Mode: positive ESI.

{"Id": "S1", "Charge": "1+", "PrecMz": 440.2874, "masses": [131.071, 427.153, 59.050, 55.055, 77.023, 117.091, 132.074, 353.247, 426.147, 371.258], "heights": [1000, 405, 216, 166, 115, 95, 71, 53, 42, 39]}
Tentative composition C20H42NO9+. (p = 0.70). Observed at 3.6 min.
Fragment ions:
131.071 C6H11O3+
117.091 C6H13O2+
77.023 C2H5O3+
59.050 C3H7O+
55.055 C4H7+

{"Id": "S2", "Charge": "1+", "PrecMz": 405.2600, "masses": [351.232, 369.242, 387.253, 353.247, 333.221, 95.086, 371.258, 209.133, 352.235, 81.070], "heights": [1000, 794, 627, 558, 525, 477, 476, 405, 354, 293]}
Small ions: 95.086 C7H11+, 81.070 C6H9+. Formula candidates: C22H38NaO5+ (96% of fragment height). Observed at 3.5 min.

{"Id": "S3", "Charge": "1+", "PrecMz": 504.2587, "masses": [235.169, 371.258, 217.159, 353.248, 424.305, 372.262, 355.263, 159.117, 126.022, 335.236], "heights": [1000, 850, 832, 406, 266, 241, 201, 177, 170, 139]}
Tentative composition C24H42NO8S+. (p = 0.74). Observed at 3.8 min.
Fragment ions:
424.305 C24H42NO5+ (loss of SO3)
235.169 C15H23O2+
217.159 C15H21O+
159.117 C12H15+

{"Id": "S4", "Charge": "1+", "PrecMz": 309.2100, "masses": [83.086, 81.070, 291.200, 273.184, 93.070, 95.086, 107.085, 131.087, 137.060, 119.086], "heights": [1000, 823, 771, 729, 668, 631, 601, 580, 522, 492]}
Mass differences fit H2O to 291.200. Small ions: 119.086 C9H11+, 107.085 C8H11+, 95.086 C7H11+, 93.070 C7H9+, 83.086 C6H11+, 81.070 C6H9+. Observed at 3.5 min.

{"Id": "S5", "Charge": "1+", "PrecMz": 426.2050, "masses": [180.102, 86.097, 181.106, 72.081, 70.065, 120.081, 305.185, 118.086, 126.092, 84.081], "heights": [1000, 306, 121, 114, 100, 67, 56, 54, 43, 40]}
Small ions: 120.081 C8H10N+, 118.086 C5H12NO2+, 86.097 C5H12N+, 72.081 C4H10N+, 70.065 C4H8N+. Formula candidates: C20H32N3O5S+ (97% of fragment height). Observed at 2.9 min.

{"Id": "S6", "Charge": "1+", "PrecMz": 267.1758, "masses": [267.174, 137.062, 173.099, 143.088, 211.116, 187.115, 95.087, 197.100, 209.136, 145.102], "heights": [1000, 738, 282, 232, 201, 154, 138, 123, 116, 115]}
The ion is C19H23O+. This scan alone may not settle the call. Much of the strong signal is not assigned to this ion. Observed at 2.9 min.

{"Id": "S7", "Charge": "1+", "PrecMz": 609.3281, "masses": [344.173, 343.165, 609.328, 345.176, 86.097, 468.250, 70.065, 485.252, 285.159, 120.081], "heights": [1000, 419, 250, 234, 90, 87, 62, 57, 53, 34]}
Tentative composition C33H45N4O7+. (p = 0.79). Observed at 2.9 min.
Fragment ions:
609.328 precursor
485.252 C28H37O7+ (loss of C5H8N4)
344.173 C16H26NO7+
343.165 C19H23N2O4+
285.159 C17H21N2O2+
86.097 C5H12N+
70.065 C4H8N+

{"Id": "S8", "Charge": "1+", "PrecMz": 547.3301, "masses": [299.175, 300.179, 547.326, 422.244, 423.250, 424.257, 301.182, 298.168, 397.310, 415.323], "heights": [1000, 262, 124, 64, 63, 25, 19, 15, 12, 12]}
C32H43N4O4+; most likely C32H42N4O4 as [M+H]+. No structure assigned. This scan alone may not settle the call. (p = 0.74). Observed at 3.7 min.
Fragment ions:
547.326 precursor
423.250 C27H35O4+ (loss of C5H8N4)
422.244 C25H32N3O3+ (loss of C7H11NO)
299.175 C18H23N2O2+

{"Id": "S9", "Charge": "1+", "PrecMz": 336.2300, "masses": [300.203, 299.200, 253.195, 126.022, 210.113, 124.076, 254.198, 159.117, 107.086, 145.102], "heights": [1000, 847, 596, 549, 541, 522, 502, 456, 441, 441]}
Small ions: 159.117 C12H15+, 145.102 C11H13+, 107.086 C8H11+. Observed at 3.0 min.

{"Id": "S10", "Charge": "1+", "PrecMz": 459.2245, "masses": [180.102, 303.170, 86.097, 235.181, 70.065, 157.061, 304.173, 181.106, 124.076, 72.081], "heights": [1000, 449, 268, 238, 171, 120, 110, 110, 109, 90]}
Small ions: 86.097 C5H12N+, 72.081 C4H10N+, 70.065 C4H8N+. Formula candidates: C23H31N4O6+ (97% of fragment height). Observed at 2.9 min.

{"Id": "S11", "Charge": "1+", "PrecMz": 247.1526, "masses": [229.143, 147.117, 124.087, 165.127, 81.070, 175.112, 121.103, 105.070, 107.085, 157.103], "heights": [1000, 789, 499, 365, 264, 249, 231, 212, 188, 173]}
Mass differences fit H2O to 229.143. Small ions: 147.117 C11H15+, 107.085 C8H11+, 105.070 C8H9+, 81.070 C6H9+. Observed at 3.0 min.

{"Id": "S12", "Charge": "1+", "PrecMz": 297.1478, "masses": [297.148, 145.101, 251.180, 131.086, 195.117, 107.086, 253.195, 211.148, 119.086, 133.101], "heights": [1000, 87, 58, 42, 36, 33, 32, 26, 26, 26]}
Tentative composition C19H21O3+. (p = 0.75). Observed at 3.5 min.
Fragment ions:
297.148 precursor
211.148 C16H19+ (loss of C3H2O3)
195.117 C15H15+ (loss of C4H6O3)
145.101 C11H13+ (loss of C8H8O3)
133.101 C10H13+ (loss of C9H8O3)
131.086 C10H11+ (loss of C9H10O3)
119.086 C9H11+ (loss of C10H10O3)
107.086 C8H11+ (loss of C11H10O3)

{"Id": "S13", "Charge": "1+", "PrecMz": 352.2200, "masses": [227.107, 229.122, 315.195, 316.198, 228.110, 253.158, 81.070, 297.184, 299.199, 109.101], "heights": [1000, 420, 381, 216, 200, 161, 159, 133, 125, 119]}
Probably not a sample metabolite as such: calcium adduct ion, CaC15H38NO3S+. (p = 0.51). Observed at 3.2 min.

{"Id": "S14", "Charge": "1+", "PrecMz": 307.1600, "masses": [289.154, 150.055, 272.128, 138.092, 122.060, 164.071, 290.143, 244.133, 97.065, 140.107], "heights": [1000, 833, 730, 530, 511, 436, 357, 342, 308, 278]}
No annotation. Observed at 3.0 min.

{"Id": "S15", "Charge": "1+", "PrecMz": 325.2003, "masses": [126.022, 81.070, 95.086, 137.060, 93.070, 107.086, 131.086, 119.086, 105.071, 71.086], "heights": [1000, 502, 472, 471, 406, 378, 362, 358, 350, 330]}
Tentative composition C18H29O5+. This scan alone may not settle the call. (p = 0.87). Observed at 3.5 min.
Fragment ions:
137.060 C8H9O2+ (loss of C10H20O3)
131.086 C10H11+ (loss of C8H18O5)
119.086 C9H11+
107.086 C8H11+
105.071 C8H9+
95.086 C7H11+
93.070 C7H9+
81.070 C6H9+
71.086 C5H11+

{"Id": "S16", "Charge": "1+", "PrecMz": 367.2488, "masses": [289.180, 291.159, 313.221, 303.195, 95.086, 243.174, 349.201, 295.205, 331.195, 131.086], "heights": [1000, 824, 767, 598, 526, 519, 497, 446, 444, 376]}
Small ions: 131.086 C10H11+, 95.086 C7H11+. Observed at 2.9 min.

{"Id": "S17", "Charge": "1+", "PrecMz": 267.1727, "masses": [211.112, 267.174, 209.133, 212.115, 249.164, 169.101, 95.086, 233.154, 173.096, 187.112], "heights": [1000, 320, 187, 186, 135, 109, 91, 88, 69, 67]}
Tentatively Methyltrienolone, CC1(O)CCC2C3CCC4=CC(=O)CCC4=C3C=CC21C (C19H24O2, [M+H-H2O]+). This scan alone may not settle the call. (p = 0.64). Observed at 3.4 min.
Structure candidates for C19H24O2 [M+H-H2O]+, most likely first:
Methyltrienolone, CC1(O)CCC2C3CCC4=CC(=O)CCC4=C3C=CC21C, p=0.64
other, p=0.36
Fragment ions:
267.174 precursor
249.164 C19H21+ (loss of H2O)
211.112 C15H15O+ (loss of C4H8)
209.133 C16H17+ (loss of C3H6O)
187.112 C13H15O+ (loss of C6H8)
173.096 C12H13O+ (loss of C7H10)
169.101 C13H13+ (loss of C6H10O)
95.086 C7H11+ (loss of C12H12O)

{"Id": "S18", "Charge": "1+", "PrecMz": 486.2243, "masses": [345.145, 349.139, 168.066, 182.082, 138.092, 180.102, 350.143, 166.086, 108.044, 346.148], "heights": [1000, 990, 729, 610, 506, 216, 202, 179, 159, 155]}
Formula candidates: C23H37NO8P+ (94% of fragment height); C25H32N3O7+ (92% of fragment height). Observed at 3.1 min.

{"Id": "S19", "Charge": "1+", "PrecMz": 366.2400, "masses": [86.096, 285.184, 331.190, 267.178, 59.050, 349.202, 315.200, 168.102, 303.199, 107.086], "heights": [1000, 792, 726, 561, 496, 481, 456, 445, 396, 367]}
Small ions: 107.086 C8H11+, 86.096 C5H12N+, 59.050 C3H7O+. Observed at 3.2 min.

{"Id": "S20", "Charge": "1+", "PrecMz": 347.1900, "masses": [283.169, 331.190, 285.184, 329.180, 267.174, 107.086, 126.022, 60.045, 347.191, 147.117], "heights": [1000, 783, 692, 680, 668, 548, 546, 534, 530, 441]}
Mass differences fit H2O to 329.180. Small ions: 147.117 C11H15+, 107.086 C8H11+, 60.045 C2H6NO+. Observed at 3.3 min.

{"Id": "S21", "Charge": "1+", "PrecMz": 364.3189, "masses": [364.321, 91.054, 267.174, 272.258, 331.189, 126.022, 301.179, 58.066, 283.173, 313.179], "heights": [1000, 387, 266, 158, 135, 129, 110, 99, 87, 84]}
The ion is C23H42NO2+. Observed at 3.4 min.

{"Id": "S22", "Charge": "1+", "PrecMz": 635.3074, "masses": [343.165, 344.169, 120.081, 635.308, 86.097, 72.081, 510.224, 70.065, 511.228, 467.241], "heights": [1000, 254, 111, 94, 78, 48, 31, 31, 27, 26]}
Tentative composition C34H43N4O8+. This scan alone may not settle the call. (p = 0.69). Observed at 3.0 min.
Fragment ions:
635.308 precursor
343.165 C19H23N2O4+
120.081 C8H10N+
86.097 C5H12N+
72.081 C4H10N+

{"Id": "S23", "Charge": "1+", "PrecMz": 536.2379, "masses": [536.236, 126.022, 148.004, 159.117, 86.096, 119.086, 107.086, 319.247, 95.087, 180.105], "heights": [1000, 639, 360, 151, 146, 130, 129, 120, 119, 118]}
Small ions: 159.117 C12H15+, 119.086 C9H11+, 107.086 C8H11+, 95.087 C7H11+, 86.096 C5H12N+. Observed at 3.6 min.

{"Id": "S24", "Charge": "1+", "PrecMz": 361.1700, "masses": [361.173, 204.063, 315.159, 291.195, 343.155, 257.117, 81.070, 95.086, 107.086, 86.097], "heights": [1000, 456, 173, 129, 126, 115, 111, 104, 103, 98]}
Small ions: 107.086 C8H11+, 95.086 C7H11+, 86.097 C5H12N+, 81.070 C6H9+. Observed at 3.0 min.

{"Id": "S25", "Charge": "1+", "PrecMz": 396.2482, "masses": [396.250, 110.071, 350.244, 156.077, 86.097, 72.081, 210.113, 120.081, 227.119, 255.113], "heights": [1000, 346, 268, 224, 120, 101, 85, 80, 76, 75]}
C20H34N3O5+; most likely C20H33N3O5 as [M+H]+. No structure assigned. (p = 0.89). Observed at 3.0 min.
Structure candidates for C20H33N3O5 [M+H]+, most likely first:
O=C(O)CCCCCCCCCCCCC(=O)NC(Cc1cnc[nH]1)C(=O)O (in silico), p=0.15
CCCCCCCCCCOC(=O)CCC(=O)NC(Cc1cnc[nH]1)C(=O)O (in silico), p=0.03
other, p=0.82
Fragment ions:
396.250 precursor
350.244 C19H32N3O3+ (loss of CH2O2)
210.113 C11H16NO3+ (loss of C9H18N2O2)
156.077 C6H10N3O2+
120.081 C8H10N+
110.071 C5H8N3+
86.097 C5H12N+
72.081 C4H10N+

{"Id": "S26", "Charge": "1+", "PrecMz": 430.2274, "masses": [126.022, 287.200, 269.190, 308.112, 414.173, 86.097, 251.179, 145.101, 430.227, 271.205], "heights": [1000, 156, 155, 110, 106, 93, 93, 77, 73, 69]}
Tentative composition C17H36NO11+. The call may need more than this one scan. Much of the strong signal is not assigned to this ion. Observed at 3.2 min.

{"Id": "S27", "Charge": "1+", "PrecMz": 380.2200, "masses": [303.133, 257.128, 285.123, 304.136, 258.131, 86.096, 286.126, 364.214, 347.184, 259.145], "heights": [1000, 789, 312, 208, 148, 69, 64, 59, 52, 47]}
Tentative composition C19H30N3O5+. This scan alone may not settle the call. (p = 0.70). Observed at 3.1 min.
Fragment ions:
303.133 C16H19N2O4+ (loss of C3H11NO)
285.123 C16H17N2O3+ (loss of C3H13NO2)
259.145 C15H19N2O2+ (loss of C4H11NO3)
86.096 C5H12N+

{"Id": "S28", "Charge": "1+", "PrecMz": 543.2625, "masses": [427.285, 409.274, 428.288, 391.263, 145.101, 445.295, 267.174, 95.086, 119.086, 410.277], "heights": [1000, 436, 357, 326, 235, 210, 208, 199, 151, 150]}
The ion is C27H43O9S+. (p = 0.92). Observed at 3.7 min.
Fragment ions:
445.295 C27H41O5+ (loss of H2O4S)
267.174 C19H23O+
145.101 C11H13+
119.086 C9H11+
95.086 C7H11+

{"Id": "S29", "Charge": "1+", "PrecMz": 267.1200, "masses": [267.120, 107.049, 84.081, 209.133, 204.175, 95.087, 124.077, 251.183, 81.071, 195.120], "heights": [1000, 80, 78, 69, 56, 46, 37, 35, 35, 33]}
Small ions: 95.087 C7H11+, 84.081 C5H10N+, 81.071 C6H9+. Observed at 3.1 min.

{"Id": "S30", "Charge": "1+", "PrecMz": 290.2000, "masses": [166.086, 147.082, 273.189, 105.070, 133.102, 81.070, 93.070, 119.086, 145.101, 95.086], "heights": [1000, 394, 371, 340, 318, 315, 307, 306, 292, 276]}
Small ions: 95.086 C7H11+, 81.070 C6H9+. Observed at 3.1 min.

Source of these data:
Species: Mus musculus
MS platform: Q Exactive
Material: feces
Treatment: air (control)
Method: RPLC positive mode Q Exactive
Time: age 10.5 weeks
Medium: high-fat diet
Genotype: Ldlr knockout
Health: healthy
Project: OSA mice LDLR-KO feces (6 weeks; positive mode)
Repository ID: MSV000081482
